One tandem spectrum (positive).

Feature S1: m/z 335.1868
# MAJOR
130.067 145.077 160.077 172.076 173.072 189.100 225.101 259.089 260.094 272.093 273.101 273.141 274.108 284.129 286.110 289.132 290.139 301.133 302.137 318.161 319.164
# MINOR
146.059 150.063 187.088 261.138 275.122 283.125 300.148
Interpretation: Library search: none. No formula scored well. Mass differences fit NH3 to 318.161. RT = 0.5 min

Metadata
Sample origin: Acinonyx jubatus
Instrument: maXis
Health: healthy
Treatment: pre-transition diet
Material: feces
Study: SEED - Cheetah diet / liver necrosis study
